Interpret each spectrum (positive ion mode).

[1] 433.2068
very strong [over 70%]: [155.0700 [C8H11O3+]]
medium [10 to 30%]: [83.0505 [C5H7O+] 111.0443 [C6H7O2+] 156.0755 173.0808 [C8H13O4+] 217.1103 433.2061 [C20H33O10+ precursor]]
weak [up to 10%]: [102.0926 123.1184 127.0767 [C7H11O2+] 129.0557 156.0647 160.1079 199.0988 202.1083 335.2642 340.6754 389.1874]
ID: [M+H]+ of C20H32O10; best candidate, uncertain: 1,4,7,14,17,20-hexaoxacyclohexacosane-8,13,21,26-tetrone, O=C1CCCCC(=O)OCCOCCOC(=O)CCCCC(=O)OCCOCCO1. Estimated probability 0.66. tR 151 s.
Chance of each structure for C20H32O10 [M+H]+: 1,4,7,14,17,20-hexaoxacyclohexacosane-8,13,21,26-tetrone, O=C1CCCCC(=O)OCCOCCOC(=O)CCCCC(=O)OCCOCCO1 (0.66); none of these (0.34)

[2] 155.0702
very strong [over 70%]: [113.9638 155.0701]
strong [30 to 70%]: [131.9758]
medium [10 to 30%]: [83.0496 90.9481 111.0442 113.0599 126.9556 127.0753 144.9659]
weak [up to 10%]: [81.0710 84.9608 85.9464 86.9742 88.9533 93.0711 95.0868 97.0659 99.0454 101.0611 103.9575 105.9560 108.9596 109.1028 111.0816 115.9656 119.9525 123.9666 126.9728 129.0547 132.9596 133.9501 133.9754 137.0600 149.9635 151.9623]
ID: Composition C8H11O3+; not identified further. This scan alone may not settle the call. Much of the strong signal is not assigned to this ion. tR 152 s.

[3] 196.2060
very strong [over 70%]: [196.2057 [C13H26N+ precursor]]
medium [10 to 30%]: [114.1278 [C7H16N+ (piece *N(C)C1CCCCC1)]]
weak [up to 10%]: [83.0860 [C6H11+ (piece *C1CCCCC1)] 84.0901 91.0556 93.0712 112.1135 115.1314 174.9857]
ID: Likely N,N-Dicyclohexylmethylamine, CN(C1CCCCC1)C1CCCCC1 (C13H25N, [M+H]+). Estimated probability 0.88. tR 152 s.
Chance of each structure for C13H25N [M+H]+: N,N-Dicyclohexylmethylamine, CN(C1CCCCC1)C1CCCCC1 (0.88); N-hept-6-enylcyclohexanamine, C=CCCCCCNC1CCCCC1 (0.05); none of these (0.07)

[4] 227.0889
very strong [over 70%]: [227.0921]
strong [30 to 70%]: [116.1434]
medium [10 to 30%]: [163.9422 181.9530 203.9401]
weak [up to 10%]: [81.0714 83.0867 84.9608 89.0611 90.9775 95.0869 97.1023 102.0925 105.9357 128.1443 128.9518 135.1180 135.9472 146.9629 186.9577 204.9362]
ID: Likely inorganic or metal-containing ion. This scan alone may not settle the call. Estimated probability 0.77. tR 153 s.

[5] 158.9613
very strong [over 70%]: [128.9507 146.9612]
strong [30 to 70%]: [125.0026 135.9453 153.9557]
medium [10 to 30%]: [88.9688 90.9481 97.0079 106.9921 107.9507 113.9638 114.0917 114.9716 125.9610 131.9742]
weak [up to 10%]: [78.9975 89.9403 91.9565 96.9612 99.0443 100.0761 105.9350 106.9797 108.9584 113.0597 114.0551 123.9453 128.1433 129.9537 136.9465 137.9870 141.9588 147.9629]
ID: Likely inorganic or metal-containing ion. Estimated probability 0.80. tR 153 s.

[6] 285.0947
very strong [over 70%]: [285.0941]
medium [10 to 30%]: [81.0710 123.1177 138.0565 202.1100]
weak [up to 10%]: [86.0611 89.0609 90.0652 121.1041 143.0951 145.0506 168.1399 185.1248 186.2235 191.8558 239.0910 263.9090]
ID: Tentative composition C11H18NaO7+. This ion alone may not settle the call. tR 153 s.

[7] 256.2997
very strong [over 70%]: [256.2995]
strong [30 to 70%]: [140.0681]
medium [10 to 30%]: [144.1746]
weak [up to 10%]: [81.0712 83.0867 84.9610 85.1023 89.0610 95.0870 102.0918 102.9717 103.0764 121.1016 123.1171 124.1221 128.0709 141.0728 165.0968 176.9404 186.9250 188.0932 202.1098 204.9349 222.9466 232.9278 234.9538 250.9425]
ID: Tentative composition C17H38N+. The call may need more than this one scan. tR 155 s.

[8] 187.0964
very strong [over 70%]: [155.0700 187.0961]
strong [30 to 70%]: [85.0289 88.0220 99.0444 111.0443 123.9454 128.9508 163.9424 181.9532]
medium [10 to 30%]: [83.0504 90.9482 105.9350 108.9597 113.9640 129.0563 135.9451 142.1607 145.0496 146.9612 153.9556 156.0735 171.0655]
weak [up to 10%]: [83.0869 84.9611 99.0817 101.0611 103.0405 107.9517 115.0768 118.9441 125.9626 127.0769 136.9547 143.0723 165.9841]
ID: Tentative composition C9H15O4+. tR 156 s.

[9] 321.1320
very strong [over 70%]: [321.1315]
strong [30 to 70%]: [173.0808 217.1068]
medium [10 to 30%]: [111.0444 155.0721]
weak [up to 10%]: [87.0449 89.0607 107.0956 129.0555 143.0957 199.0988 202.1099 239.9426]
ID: Small ions: 89.0607 C4H9O2+, 87.0449 C4H7O2+. No confident formula. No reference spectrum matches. tR 156 s.

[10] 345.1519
very strong [over 70%]: [345.1517 [C14H26NaO8+ precursor]]
medium [10 to 30%]: [155.0721 [C8H11O3+]]
weak [up to 10%]: [77.0492 173.0828 [C8H13O4+] 202.1082 259.0626]
ID: Tentative composition C14H26NaO8+. This scan alone may not settle the call. Estimated probability 0.80. tR 156 s.
Chance of each structure for C14H26O8 [M+Na]+: bis[2-(2-hydroxyethoxy)ethyl] hexanedioate, O=C(CCCCC(=O)OCCOCCO)OCCOCCO (0.29); bis[2-(methoxymethoxy)ethyl] hexanedioate, COCOCCOC(=O)CCCCC(=O)OCCOCOC (0.08); none of these (0.63)

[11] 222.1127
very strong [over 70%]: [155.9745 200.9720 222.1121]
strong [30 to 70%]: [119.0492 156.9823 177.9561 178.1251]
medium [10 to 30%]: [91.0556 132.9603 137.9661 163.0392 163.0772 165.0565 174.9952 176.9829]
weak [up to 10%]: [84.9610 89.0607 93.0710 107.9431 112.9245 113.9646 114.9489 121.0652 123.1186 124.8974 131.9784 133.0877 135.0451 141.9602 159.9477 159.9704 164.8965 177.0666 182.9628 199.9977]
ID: Composition C12H16NO3+; not identified further. Much of the strong signal is not assigned to this ion. tR 156 s.

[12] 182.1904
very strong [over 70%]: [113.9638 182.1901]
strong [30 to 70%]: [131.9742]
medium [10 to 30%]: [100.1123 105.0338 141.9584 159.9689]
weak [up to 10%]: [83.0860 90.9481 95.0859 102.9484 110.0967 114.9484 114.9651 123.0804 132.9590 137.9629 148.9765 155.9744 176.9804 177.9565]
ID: Composition C12H24N+; not identified further. Much of the strong signal is not assigned to this ion. tR 158 s.

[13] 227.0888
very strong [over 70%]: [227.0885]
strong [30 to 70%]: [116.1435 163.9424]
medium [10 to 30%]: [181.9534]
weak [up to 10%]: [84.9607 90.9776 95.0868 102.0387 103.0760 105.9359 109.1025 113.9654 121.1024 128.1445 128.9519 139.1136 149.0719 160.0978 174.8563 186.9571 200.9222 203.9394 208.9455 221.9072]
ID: Likely inorganic or metal-containing ion. This scan alone may not settle the call. Estimated probability 0.78. tR 159 s.

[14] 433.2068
very strong [over 70%]: [155.0700 [C8H11O3+]]
strong [30 to 70%]: [433.2055 [C20H33O10+ precursor]]
medium [10 to 30%]: [111.0443 [C6H7O2+] 173.0805 [C8H13O4+] 217.1073 [C10H17O5+]]
weak [up to 10%]: [83.0499 83.0865 101.0612 102.0924 113.0610 113.8591 121.9495 123.1180 124.8687 127.0759 129.0556 156.0757 199.1001 202.1106 272.9664 284.6913 323.0735 389.1867]
ID: [M+H]+ of C20H32O10; best candidate, uncertain: 1,4,7,14,17,20-hexaoxacyclohexacosane-8,13,21,26-tetrone, O=C1CCCCC(=O)OCCOCCOC(=O)CCCCC(=O)OCCOCCO1. Estimated probability 0.66. tR 159 s.
Chance of each structure for C20H32O10 [M+H]+: 1,4,7,14,17,20-hexaoxacyclohexacosane-8,13,21,26-tetrone, O=C1CCCCC(=O)OCCOCCOC(=O)CCCCC(=O)OCCOCCO1 (0.66); none of these (0.34)

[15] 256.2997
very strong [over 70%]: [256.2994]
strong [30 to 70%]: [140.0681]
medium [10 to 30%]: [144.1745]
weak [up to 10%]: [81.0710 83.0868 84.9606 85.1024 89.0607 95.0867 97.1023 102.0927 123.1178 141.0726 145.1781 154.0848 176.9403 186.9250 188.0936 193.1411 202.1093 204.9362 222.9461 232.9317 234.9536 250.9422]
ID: Tentative composition C17H38N+. The call may need more than this one scan. tR 160 s.

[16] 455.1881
very strong [over 70%]: [455.1880 [C20H32NaO10+ precursor]]
medium [10 to 30%]: [239.0931 [C12H15O5+]]
weak [up to 10%]: [140.0694 202.1093 225.8453]
ID: Tentative composition C20H32NaO10+. This ion alone may not settle the call. Estimated probability 0.73. tR 161 s.

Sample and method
Source: Homo sapiens
Acquired on: Q Exactive
Study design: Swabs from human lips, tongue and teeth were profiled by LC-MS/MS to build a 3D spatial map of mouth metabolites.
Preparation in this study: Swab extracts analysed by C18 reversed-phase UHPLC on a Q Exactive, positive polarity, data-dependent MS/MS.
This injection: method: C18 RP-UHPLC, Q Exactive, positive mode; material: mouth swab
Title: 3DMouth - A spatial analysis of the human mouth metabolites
